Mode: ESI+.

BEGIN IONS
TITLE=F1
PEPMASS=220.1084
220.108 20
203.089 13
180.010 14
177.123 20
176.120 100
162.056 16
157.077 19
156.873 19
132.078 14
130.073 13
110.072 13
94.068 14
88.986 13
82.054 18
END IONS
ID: Ion formula probably C11H14N3O2+. The call may need more than this one scan. It comes off at 50 s.

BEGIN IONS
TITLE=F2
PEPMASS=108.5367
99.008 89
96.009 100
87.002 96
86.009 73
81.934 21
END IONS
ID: Unassigned. It comes off at 52 s.

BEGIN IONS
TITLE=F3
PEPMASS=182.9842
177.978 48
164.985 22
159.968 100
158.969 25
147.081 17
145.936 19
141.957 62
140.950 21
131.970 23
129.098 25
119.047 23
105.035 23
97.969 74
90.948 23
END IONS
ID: Likely inorganic or metal-containing ion. This scan alone may not settle the call. (p = 0.78). It comes off at 48 s.

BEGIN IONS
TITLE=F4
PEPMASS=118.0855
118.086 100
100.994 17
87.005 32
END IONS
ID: Ion formula probably C5H12NO2+. This scan alone may not settle the call. It comes off at 60 s.

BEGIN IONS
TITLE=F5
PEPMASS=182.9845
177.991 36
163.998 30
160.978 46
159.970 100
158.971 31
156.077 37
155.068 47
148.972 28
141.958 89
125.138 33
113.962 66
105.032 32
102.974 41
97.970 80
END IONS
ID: Likely inorganic or metal-containing ion. This scan alone may not settle the call. (p = 0.77). It comes off at 51 s.

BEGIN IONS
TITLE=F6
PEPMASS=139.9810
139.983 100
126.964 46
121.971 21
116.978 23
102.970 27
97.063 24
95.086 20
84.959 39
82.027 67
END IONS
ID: Likely inorganic or metal-containing ion. This scan alone may not settle the call. (p = 0.70). It comes off at 61 s.

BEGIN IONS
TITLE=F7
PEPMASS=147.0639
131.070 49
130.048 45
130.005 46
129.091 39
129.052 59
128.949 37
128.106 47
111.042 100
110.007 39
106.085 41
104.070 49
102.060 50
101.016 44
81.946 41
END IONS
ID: Ion formula probably C6H11O4+. This scan alone may not settle the call. Some main peaks are unassigned, so the spectrum may be mixed. It comes off at 58 s.

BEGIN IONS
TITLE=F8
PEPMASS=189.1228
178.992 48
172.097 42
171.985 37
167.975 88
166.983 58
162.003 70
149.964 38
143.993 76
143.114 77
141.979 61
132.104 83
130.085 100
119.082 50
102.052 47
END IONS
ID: Likely formula C8H16N2O3 ([M+H]+, ion C8H17N2O3+). Some main peaks are unassigned, so the spectrum may be mixed. It comes off at 52 s.

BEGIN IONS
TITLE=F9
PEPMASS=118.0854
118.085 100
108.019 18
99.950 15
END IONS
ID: Ion formula probably C5H12NO2+. This scan alone may not settle the call. It comes off at 63 s.

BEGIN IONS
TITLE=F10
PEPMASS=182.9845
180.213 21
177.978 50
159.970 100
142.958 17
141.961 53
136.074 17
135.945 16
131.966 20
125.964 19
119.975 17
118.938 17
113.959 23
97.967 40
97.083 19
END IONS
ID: Likely inorganic or metal-containing ion. This scan alone may not settle the call. (p = 0.78). It comes off at 57 s.

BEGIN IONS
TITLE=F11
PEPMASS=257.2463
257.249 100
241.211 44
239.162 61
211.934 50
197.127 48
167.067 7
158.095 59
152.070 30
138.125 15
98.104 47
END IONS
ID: Ion formula probably C16H33O2+. This scan alone may not settle the call. Some main peaks are unassigned, so the spectrum may be mixed. It comes off at 52 s.

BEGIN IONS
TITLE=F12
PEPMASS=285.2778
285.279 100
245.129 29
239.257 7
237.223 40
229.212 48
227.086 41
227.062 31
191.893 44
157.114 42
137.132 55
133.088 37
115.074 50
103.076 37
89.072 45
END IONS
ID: Ion formula probably C18H37O2+. This scan alone may not settle the call. Some main peaks are unassigned, so the spectrum may be mixed. It comes off at 57 s.

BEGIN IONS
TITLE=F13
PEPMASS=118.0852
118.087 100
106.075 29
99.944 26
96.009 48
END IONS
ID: Ion formula probably C5H12NO2+. This scan alone may not settle the call. It comes off at 57 s.

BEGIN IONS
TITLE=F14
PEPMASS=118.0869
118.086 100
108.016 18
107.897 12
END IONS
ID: Ion formula probably C5H12NO2+. This scan alone may not settle the call. It comes off at 54 s.

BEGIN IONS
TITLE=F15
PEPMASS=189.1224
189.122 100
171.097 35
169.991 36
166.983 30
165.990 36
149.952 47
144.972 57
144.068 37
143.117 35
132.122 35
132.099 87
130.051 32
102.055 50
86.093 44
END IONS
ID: Composition C8H17N2O3+; not identified further. This scan alone may not settle the call. Some main peaks are unassigned, so the spectrum may be mixed. It comes off at 49 s.

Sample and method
Organism: Homo sapiens
Acquired on: maXis
Time: week 0
Material: skin swab, Arm
Clinical group: healthy
Method: C18 positive ESI, maXis Q-TOF
Treatment: personal products before study
Dataset: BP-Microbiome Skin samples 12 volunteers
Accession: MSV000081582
